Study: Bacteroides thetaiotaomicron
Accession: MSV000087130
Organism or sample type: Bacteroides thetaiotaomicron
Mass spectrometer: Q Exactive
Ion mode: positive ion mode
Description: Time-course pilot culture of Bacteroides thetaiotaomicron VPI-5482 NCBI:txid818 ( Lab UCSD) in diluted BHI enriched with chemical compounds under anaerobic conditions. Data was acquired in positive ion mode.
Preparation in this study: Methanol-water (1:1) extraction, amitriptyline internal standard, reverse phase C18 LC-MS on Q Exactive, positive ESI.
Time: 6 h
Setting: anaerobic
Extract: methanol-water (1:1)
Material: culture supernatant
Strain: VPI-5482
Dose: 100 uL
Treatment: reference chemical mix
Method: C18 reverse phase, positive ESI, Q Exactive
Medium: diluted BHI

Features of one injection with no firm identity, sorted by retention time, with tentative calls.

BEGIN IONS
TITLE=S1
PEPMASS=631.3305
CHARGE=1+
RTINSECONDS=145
60.056 130
70.066 999 C4H8N+
72.081 50 C4H10N+
86.060 46 C4H8NO+
86.096 194 C5H12N+
91.888 59
104.052 45
110.071 57 C5H8N3+
112.087 208 C5H10N3+
116.071 86 C5H10NO2+
116.918 38
140.082 105 C6H10N3O+
157.109 113 C6H13N4O+
175.120 236 C6H15N4O2+
183.125 258 C8H15N4O+
185.092 40 C8H13N2O3+
201.124 115 C9H17N2O3+
212.102 53 C9H14N3O3+
213.087 149 C9H13N2O4+
227.114 179 C9H15N4O3+
229.120 55
229.155 190 C11H21N2O3+
255.109 213
256.054 40
272.135 191 C10H18N5O4+
288.205 206
334.791 49
629.557 39
END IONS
Ion formula probably C27H47N6O11+. The call may need more than this one scan. Estimated probability 0.76.

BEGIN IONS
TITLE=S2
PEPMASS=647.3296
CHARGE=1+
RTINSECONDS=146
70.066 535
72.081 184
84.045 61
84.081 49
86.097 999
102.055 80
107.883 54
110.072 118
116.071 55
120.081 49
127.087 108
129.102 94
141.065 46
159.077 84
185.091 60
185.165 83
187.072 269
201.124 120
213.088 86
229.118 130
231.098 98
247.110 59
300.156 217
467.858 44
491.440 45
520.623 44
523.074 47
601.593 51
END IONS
Small ions: 159.077 C6H11N2O3+, 129.102 C6H13N2O+, 127.087 C6H11N2O+, 116.071 C5H10NO2+, 110.072 C5H8N3+, 102.055 C4H8NO2+, 86.097 C5H12N+, 84.045 C4H6NO+, 72.081 C4H10N+, 70.066 C4H8N+. Formula candidates: C32H47N4O10+ (score 0.09, explains 94%). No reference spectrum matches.

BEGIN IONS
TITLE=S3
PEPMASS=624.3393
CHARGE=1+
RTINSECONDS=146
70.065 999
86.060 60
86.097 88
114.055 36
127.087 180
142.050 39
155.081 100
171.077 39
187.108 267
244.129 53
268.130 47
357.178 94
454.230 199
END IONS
Small ions: 155.081 C7H11N2O2+, 127.087 C6H11N2O+, 86.097 C5H12N+, 86.060 C4H8NO+, 70.065 C4H8N+. No formula scored well. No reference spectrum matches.
